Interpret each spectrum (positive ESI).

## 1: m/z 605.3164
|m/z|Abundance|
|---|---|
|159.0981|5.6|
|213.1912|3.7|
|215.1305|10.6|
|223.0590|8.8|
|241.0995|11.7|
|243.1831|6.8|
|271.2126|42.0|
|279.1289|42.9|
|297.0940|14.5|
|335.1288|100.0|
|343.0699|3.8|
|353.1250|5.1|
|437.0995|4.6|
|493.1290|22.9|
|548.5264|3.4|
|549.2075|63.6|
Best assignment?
Ion formula C33H51O6P2+; adduct and structure open. A better scan would help confirm this. Retention 20.1 min.

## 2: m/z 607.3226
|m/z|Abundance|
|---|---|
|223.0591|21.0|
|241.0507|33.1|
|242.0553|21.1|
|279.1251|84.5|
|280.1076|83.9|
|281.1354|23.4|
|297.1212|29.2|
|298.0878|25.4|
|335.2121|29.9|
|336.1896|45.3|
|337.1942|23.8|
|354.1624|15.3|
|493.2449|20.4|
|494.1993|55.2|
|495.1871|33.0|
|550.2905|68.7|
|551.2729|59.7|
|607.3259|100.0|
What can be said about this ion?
Tentative composition C33H51O6P2+. What was isolated is the M+2 isotope of that ion. Retention 20.2 min.

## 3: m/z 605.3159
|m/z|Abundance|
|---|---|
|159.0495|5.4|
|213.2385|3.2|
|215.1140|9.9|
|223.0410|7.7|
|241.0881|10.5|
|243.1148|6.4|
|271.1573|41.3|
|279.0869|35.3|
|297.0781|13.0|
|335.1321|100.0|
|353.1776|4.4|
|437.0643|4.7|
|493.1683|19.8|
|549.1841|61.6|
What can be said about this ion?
Ion formula C33H51O6P2+; adduct and structure open. A better scan would help confirm this. Retention 20.3 min.

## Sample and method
Acquired on: LTQ Velos ETD
Method: lipidomics LC-MS/MS positive mode
Run type: pooled QC
Data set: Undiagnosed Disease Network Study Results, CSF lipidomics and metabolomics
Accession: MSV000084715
